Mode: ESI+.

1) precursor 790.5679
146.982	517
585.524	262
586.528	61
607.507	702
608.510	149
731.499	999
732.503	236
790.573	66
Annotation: Likely formula C44H82NO7P ([M+Na]+, ion C44H82NNaO7P+). Likely class: Glycerophospholipids. Elutes at 1191 s.
Fragment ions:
  790.573: precursor
  731.499: C41H73NaO7P+ (loss of C3H9N)
  585.524: C39H69O3+
  146.982: C2H5NaO4P+

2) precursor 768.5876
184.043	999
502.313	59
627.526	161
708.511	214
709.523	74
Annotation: Tentative composition C44H83NO7P+. Likely class: Glycerophospholipids. Elutes at 1202 s.
Fragment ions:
  708.511: C41H73O7P+•

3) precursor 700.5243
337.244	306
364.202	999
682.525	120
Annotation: Tentative composition C39H75NO7P+. Elutes at 1223 s.
Fragment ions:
  364.202: C20H31NO3P+

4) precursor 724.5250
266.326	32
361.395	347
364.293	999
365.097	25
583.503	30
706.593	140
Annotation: Composition C41H75NO7P+; not identified further. A better scan would help confirm this. Some main peaks are unassigned, so the spectrum may be mixed. Elutes at 1199 s.

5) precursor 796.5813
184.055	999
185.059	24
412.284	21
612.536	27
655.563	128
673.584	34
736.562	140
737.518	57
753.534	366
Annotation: Tentative composition C45H83NO8P+. A better scan would help confirm this. Some main peaks are unassigned, so the spectrum may be mixed. Elutes at 1180 s.

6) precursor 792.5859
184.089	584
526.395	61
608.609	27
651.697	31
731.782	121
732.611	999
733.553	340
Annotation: Tentative composition C46H83NO7P+. Elutes at 1186 s.

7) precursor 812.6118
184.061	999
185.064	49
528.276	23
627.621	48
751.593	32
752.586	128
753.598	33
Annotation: Likely the lipid PC 38:3 (C46H86NO8P, [M+H]+). A better scan would help confirm this. Elutes at 1254 s.
Fragment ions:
  184.061: C8H10NO4+

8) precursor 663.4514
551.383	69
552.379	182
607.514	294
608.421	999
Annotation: Composition C42H64O4P+; not identified further. A better scan would help confirm this. Elutes at 1257 s.

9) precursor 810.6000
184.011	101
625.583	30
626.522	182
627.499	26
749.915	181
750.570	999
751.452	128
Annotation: Composition C46H85NO8P+; not identified further. Some main peaks are unassigned, so the spectrum may be mixed. Elutes at 1244 s.

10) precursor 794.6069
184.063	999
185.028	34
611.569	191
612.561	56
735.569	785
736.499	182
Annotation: Tentative composition C46H85NO7P+. A better scan would help confirm this. Elutes at 1190 s.

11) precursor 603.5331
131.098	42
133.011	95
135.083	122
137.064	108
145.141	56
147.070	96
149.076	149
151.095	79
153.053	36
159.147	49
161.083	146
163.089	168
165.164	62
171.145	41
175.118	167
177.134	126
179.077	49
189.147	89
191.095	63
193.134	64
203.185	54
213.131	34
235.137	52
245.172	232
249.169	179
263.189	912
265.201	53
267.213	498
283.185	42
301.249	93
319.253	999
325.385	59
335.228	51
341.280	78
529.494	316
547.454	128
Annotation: Tentative composition C39H71O4+. A better scan would help confirm this. Some main peaks are unassigned, so the spectrum may be mixed. Elutes at 1267 s.

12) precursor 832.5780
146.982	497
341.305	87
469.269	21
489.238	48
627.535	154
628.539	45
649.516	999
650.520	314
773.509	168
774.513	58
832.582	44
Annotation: Composition C46H84NNaO8P+; not identified further. Likely class: Glycerophospholipids. Elutes at 1230 s.
Fragment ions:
  832.582: precursor
  773.509: C43H75NaO8P+ (loss of C3H9N)
  627.535: C41H71O4+
  489.238: C25H39NaO6P+
  341.305: C21H41O3+
  146.982: C2H5NaO4P+

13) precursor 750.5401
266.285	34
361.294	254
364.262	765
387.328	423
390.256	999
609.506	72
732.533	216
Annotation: Composition C43H77NO7P+; not identified further. A better scan would help confirm this. Elutes at 1206 s.
Fragment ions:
  732.533: C43H75NO6P+ (loss of H2O)

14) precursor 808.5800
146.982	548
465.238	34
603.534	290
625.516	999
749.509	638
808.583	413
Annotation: Tentative composition C44H84NNaO8P+. Likely class: Glycerophospholipids. Elutes at 1240 s.
Fragment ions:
  808.583: precursor
  749.509: C41H75NaO8P+ (loss of C3H9N)
  146.982: C2H5NaO4P+

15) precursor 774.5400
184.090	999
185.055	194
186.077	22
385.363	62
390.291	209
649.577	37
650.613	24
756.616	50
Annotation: Tentative composition C45H77NO7P+. Elutes at 1185 s.

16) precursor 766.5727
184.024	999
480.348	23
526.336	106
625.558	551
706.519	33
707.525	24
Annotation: Tentative composition C44H81NO7P+. Elutes at 1180 s.

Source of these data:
Organism: Homo sapiens
Instrument: LTQ Velos ETD
Study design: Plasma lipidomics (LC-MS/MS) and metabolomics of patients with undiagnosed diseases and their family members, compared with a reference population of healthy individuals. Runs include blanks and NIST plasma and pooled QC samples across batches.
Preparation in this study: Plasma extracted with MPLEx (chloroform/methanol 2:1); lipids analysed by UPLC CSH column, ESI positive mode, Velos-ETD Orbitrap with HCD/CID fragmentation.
Material: blood plasma
Clinical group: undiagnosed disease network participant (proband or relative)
Method: LC-MS/MS lipidomics, positive mode
Title: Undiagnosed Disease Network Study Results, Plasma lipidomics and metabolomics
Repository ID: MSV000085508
